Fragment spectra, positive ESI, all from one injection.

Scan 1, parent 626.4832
* 85.1017 | 6 = C6H13+
* 87.0445 | 3
* 89.0602 | 19 = C4H9O2+
* 115.0756 | 10 = C6H11O2+
* 117.0912 | 2
* 133.0859 | 11 = C6H13O3+
* 143.1066 | 3
* 177.1121 | 3
* 283.2628 | 100 = C18H35O2+
* 284.2661 | 22
Call: Likely CCCCCCCCCCCCCCCC(=O)OCCOCCOCCOCCOCCOCCOCCOCCO or a close isomer (C32H64O10, [M+NH4]+). Likely class: Fatty Acyls. Eluted at 5.8 min.
Ranked candidates for C32H64O10 [M+NH4]+: CCCCCCCCCCCCCCCC(=O)OCCOCCOCCOCCOCCOCCOCCOCCO (0.78); other (0.22)

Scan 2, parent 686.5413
* 83.0861 | 4 = C6H11+
* 85.1017 | 30 = C6H13+
* 87.0446 | 10 = C4H7O2+
* 89.0602 | 100 = C4H9O2+
* 90.0635 | 4
* 97.1015 | 5 = C7H13+
* 99.1172 | 4 = C7H15+
* 117.0912 | 10 = C6H13O2+
* 133.0860 | 60 = C6H13O3+
* 134.0893 | 4
* 177.1121 | 20 = C8H17O4+
* 221.1380 | 4 = C10H21O5+
* 285.2784 | 4
* 299.2942 | 4 = C19H39O2+
Call: [M+NH4]+ of C35H72O11; a weak lead is CCCCCCCCCCCCCCCOCCOCCOCCOCCOCCOCCOCCOCCOCCOCCO or something close to it. Eluted at 5.9 min.
Ranked candidates for C35H72O11 [M+NH4]+: CCCCCCCCCCCCCCCOCCOCCOCCOCCOCCOCCOCCOCCOCCOCCO (0.40); other (0.60)

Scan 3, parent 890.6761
* 85.1017 | 43 = C6H13+
* 87.0446 | 29 = C4H7O2+
* 89.0602 | 100 = C4H9O2+
* 97.1015 | 10 = C7H13+
* 99.1173 | 6 = C7H15+
* 103.0393 | 5 = C4H7O3+
* 111.1172 | 7 = C8H15+
* 117.0912 | 35 = C6H13O2+
* 133.0859 | 34 = C6H13O3+
* 161.1173 | 7 = C8H17O3+
* 177.1120 | 14 = C8H17O4+
* 257.2472 | 13 = C16H33O2+
* 301.2735 | 7 = C18H37O3+
* 447.3465 | 6 = C28H47O4+
Call: [M+NH4]+ of C45H92O15; a weak lead is CCCCCCCCCCCCCCCCCOCCOCCOCCOCCOCCOCCOCCOCCOCCOCCOCCOCCOCCOCCO or something close to it. Eluted at 5.8 min.

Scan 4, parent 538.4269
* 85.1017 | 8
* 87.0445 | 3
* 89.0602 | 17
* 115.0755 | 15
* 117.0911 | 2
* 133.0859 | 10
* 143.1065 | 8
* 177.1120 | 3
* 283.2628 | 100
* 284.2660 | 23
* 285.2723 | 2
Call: Small ions: 115.0755 C6H11O2+, 89.0602 C4H9O2+, 85.1017 C6H13+. Commonly read as 89.0602 (polyethylene glycol unit), though other structures fit. Formula candidates: C35H56NO3+, score 0.36. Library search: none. Eluted at 5.8 min.

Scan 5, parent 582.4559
* 85.1017 | 8 = C6H13+
* 87.0446 | 4
* 89.0602 | 20 = C4H9O2+
* 115.0756 | 14 = C6H11O2+
* 117.0912 | 3
* 133.0860 | 13 = C6H13O3+
* 143.1066 | 4
* 177.1121 | 4 = C8H17O4+
* 283.2630 | 100 = C18H35O2+
* 284.2662 | 23
* 285.2730 | 2
Call: Likely CCCCCCCCCCCCCCCC(=O)OCCOCCOCCOCCOCCOCCOCCO or a close isomer (C30H60O9, [M+NH4]+). Likely class: Fatty Acyls. Eluted at 5.8 min.
Ranked candidates for C30H60O9 [M+NH4]+: CCCCCCCCCCCCCCCC(=O)OCCOCCOCCOCCOCCOCCOCCO (0.72); other (0.28)

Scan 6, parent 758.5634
* 85.1017 | 14 = C6H13+
* 87.0446 | 20 = C4H7O2+
* 89.0602 | 35 = C4H9O2+
* 97.1016 | 3
* 115.0756 | 4 = C6H11O2+
* 115.1119 | 4 = C7H15O+
* 117.0912 | 8 = C6H13O2+
* 131.0703 | 3
* 133.0860 | 21 = C6H13O3+
* 173.1537 | 6 = C10H21O2+
* 177.1121 | 8 = C8H17O4+
* 283.2629 | 100 = C18H35O2+
* 284.2663 | 20
* 447.3461 | 3
Call: [M+NH4]+ of C38H76O13; a weak lead is CCCCCCCCCCCCCCCC(=O)OCCOCCOCCOCCOCCOCCOCCOCCOCCOCCOCCO or something close to it. Eluted at 5.8 min.
Ranked candidates for C38H76O13 [M+NH4]+: CCCCCCCCCCCCCCCC(=O)OCCOCCOCCOCCOCCOCCOCCOCCOCCOCCOCCO (0.62); other (0.38)

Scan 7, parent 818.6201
* 85.1017 | 42 = C6H13+
* 87.0446 | 16 = C4H7O2+
* 89.0602 | 100 = C4H9O2+
* 90.0635 | 5
* 97.1016 | 5 = C7H13+
* 99.1172 | 6 = C7H15+
* 117.0912 | 14 = C6H13O2+
* 131.0704 | 5 = C6H11O3+
* 133.0860 | 62 = C6H13O3+
* 134.0893 | 4
* 177.1121 | 21 = C8H17O4+
* 227.2365 | 6 = C15H31O+
* 285.2786 | 7 = C18H37O2+
* 447.3460 | 5 = C28H47O4+
Call: C41H88NO14+; most likely C41H84O14 as [M+NH4]+. No structure assigned. Eluted at 5.8 min.
Ranked candidates for C41H84O14 [M+NH4]+: CCCCCCCCCCCCCCCOCCOCCOCCOCCOCCOCCOCCOCCOCCOCCOCCOCCOCCO (0.50); other (0.50)

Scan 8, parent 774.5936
* 85.1017 | 70 = C6H13+
* 86.1050 | 5
* 87.0446 | 19 = C4H7O2+
* 89.0602 | 100 = C4H9O2+
* 97.1016 | 6 = C7H13+
* 99.1172 | 9 = C7H15+
* 113.1327 | 5 = C8H17+
* 117.0912 | 19 = C6H13O2+
* 133.0860 | 68 = C6H13O3+
* 177.1120 | 21 = C8H17O4+
* 227.2367 | 13 = C15H31O+
* 285.2784 | 15 = C18H37O2+
* 415.2527 | 7 = C18H39O10+
* 447.3466 | 7
Call: C39H84NO13+; most likely C39H80O13 as [M+NH4]+. No structure assigned. Eluted at 5.8 min.

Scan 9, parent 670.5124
* 85.1017 | 10 = C6H13+
* 87.0446 | 7 = C4H7O2+
* 89.0602 | 26 = C4H9O2+
* 95.0860 | 2
* 115.0756 | 7 = C6H11O2+
* 117.0912 | 4
* 131.1067 | 3
* 133.0860 | 16 = C6H13O3+
* 177.1121 | 5 = C8H17O4+
* 283.2630 | 100 = C18H35O2+
* 284.2662 | 21
Call: [M+NH4]+ of C34H68O11; a weak lead is CCCCCCCCCCCCCCCC(=O)OCCOCCOCCOCCOCCOCCOCCOCCOCCO or something close to it. This scan alone may not settle the call. Eluted at 5.8 min.
Ranked candidates for C34H68O11 [M+NH4]+: CCCCCCCCCCCCCCCC(=O)OCCOCCOCCOCCOCCOCCOCCOCCOCCO (0.31); other (0.69)

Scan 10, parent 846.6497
* 85.1017 | 37 = C6H13+
* 87.0446 | 33 = C4H7O2+
* 89.0602 | 85 = C4H9O2+
* 97.1016 | 13 = C7H13+
* 101.0965 | 11 = C6H13O+
* 115.1120 | 64 = C7H15O+
* 117.0912 | 65 = C6H13O2+
* 133.0860 | 26 = C6H13O3+
* 173.1536 | 100 = C10H21O2+
* 174.1569 | 11
* 177.1121 | 14 = C8H17O4+
* 231.1952 | 10 = C13H27O3+
* 257.2474 | 11 = C16H33O2+
* 447.3460 | 11 = C28H47O4+
Call: C43H92NO14+; most likely C43H88O14 as [M+NH4]+. No structure assigned. Likely class: Organooxygen compounds. Eluted at 5.8 min.
Ranked candidates for C43H88O14 [M+NH4]+: CCCCOC(C)COC(C)COC(C)COC(C)COC(C)COC(C)COC(C)COC(C)COC(C)COC(C)COC(C)COC(C)COC(C)CO (0.05); CCCCOCC(C)OCC(C)OCC(C)OCC(C)OCC(C)OCC(C)OCC(C)OCC(C)OCC(C)OCC(C)OCC(C)OCC(C)OCC(C)O (in silico) (0.04); CCCCOCCCOCCCOCCCOCCCOCCCOCCCOCCCOCCCOCCCOCCCOCCCOCCCOCCCO (0.03); other (0.88)

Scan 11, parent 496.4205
* 85.1017 | 21 = C6H13+
* 87.0446 | 3
* 89.0602 | 100
* 90.0635 | 4
* 97.1016 | 4
* 99.1172 | 4
* 117.0912 | 5 = C6H13O2+
* 133.0859 | 50
* 134.0892 | 4
* 177.1120 | 16
* 283.1748 | 12 = C12H27O7+
* 285.2792 | 5
* 479.3940 | 15 = C26H55O7+ (NH3 lost)
* 480.3970 | 6
Call: [M+NH4]+ of C26H54O7; a weak lead is 3,6,9,12,15,18-Hexaoxadotriacontan-1-ol, CCCCCCCCCCCCCCOCCOCCOCCOCCOCCOCCO or something close to it. Likely class: Organooxygen compounds. Eluted at 5.8 min.
Ranked candidates for C26H54O7 [M+NH4]+: 3,6,9,12,15,18-Hexaoxadotriacontan-1-ol, CCCCCCCCCCCCCCOCCOCCOCCOCCOCCOCCO (0.59); other (0.41)

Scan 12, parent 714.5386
* 83.0861 | 3
* 85.1017 | 16 = C6H13+
* 87.0446 | 22 = C4H7O2+
* 89.0602 | 38 = C4H9O2+
* 95.0860 | 2
* 97.1016 | 4
* 115.0756 | 4
* 117.0912 | 6 = C6H13O2+
* 131.0704 | 2
* 133.0860 | 22 = C6H13O3+
* 177.1121 | 7 = C8H17O4+
* 283.2629 | 100 = C18H35O2+
* 284.2662 | 20
* 447.3462 | 2
Call: [M+NH4]+ of C36H72O12; a weak lead is CCCCCCCCCCCCCCCC(=O)OCCOCCOCCOCCOCCOCCOCCOCCOCCOCCO or something close to it. Likely class: Fatty Acyls. Eluted at 5.8 min.
Ranked candidates for C36H72O12 [M+NH4]+: CCCCCCCCCCCCCCCC(=O)OCCOCCOCCOCCOCCOCCOCCOCCOCCOCCO (0.60); other (0.40)

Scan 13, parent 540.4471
* 83.0860 | 5 = C6H11+
* 85.1017 | 24 = C6H13+
* 87.0446 | 6 = C4H7O2+
* 89.0602 | 100
* 97.1016 | 6 = C7H13+
* 117.0912 | 8 = C6H13O2+
* 133.0859 | 57
* 143.1066 | 10 = C8H15O2+
* 177.1121 | 16
* 283.2628 | 11 = C18H35O2+
* 284.2661 | 15
* 285.2747 | 7
* 327.2009 | 8 = C14H31O8+
* 523.4198 | 9 = C28H59O8+ (NH3 lost)
Call: [M+NH4]+ of C28H58O8; a weak lead is CCCCCCCCCCCCCCOCCOCCOCCOCCOCCOCCOCCO or something close to it. Likely class: Organooxygen compounds. Eluted at 5.8 min.
Ranked candidates for C28H58O8 [M+NH4]+: CCCCCCCCCCCCCCOCCOCCOCCOCCOCCOCCOCCO (0.52); other (0.48)

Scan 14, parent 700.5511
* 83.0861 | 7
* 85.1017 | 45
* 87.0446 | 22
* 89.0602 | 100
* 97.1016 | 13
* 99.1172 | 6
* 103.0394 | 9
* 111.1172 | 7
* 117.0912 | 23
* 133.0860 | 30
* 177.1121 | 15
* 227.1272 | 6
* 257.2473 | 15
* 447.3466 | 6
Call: Small ions: 117.0912 C6H13O2+, 111.1172 C8H15+, 103.0394 C4H7O3+, 99.1172 C7H15+, 97.1016 C7H13+, 89.0602 C4H9O2+, 87.0446 C4H7O2+, 85.1017 C6H13+, 83.0861 C6H11+. Commonly read as 89.0602 (polyethylene glycol unit), though other structures fit. No confident formula. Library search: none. Eluted at 5.8 min.

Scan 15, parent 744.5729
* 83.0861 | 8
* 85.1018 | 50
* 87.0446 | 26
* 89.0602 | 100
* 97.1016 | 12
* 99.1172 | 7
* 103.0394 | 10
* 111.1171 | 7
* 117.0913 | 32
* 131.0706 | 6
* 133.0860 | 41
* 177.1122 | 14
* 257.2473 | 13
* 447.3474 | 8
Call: Small ions: 131.0706 C6H11O3+, 117.0913 C6H13O2+, 111.1171 C8H15+, 103.0394 C4H7O3+, 99.1172 C7H15+, 97.1016 C7H13+, 89.0602 C4H9O2+, 87.0446 C4H7O2+, 85.1018 C6H13+, 83.0861 C6H11+. Commonly read as 89.0602 (polyethylene glycol unit), though other structures fit. No confident formula. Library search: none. Eluted at 5.8 min.

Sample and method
Source given for the study: environmental samples
Instrument: Q-Exactive
Preparation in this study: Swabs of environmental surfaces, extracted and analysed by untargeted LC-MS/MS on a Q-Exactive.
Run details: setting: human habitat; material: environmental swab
Study: MS Human Habitat Group 2
